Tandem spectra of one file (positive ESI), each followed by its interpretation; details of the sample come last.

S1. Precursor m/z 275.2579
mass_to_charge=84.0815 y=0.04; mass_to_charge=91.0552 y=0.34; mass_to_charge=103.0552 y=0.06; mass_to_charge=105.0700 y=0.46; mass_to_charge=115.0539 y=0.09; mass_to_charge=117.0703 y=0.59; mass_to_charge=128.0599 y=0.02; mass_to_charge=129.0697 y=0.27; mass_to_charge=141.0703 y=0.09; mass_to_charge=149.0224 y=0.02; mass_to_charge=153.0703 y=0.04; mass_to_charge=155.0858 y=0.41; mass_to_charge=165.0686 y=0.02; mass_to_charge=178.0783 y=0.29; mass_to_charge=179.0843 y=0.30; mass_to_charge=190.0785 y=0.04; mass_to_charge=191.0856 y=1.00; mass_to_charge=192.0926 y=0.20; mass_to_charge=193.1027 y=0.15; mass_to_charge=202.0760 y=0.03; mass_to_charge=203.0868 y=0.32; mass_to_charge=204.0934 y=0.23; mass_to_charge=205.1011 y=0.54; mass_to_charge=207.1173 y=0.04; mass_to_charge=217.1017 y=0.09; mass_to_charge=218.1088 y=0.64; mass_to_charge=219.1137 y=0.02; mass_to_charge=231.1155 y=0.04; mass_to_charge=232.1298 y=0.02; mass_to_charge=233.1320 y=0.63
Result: Formula: undetermined. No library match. Retention 5.2 min.

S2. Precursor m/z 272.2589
mass_to_charge=86.0604 y=0.07 id=C4H8NO+; mass_to_charge=100.0764 y=0.19 id=C5H10NO+; mass_to_charge=254.2475 y=1.00 id=C16H32NO+; mass_to_charge=255.2526 y=0.11; mass_to_charge=272.2601 y=0.27 id=C16H34NO2+ (precursor)
Result: C16H34NO2+; most likely C16H33NO2 as [M+H]+. No structure assigned. (p = 0.81). Retention 5.9 min.
Structure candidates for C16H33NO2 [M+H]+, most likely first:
CCCCCCCCCCCCN1CCOC(O)C1 (in silico), p=11%
not listed, p=89%

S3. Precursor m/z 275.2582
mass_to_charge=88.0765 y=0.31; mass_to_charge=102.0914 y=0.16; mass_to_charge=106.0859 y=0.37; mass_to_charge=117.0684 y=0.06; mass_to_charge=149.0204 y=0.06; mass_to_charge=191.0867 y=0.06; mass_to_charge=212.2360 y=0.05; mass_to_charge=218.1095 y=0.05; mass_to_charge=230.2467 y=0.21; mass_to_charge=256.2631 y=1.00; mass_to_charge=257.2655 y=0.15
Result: Tentative composition C16H35O3+. This spectrum alone may not be enough to confirm it. Retention 5.7 min.

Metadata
Instrument: maXis
Preparation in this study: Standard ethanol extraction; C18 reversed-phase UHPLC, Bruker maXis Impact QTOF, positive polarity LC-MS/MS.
Material: standard mix
Run type: standard
Method: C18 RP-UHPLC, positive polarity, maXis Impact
Project: GFOP - Food - Plate18 fermentedLQ
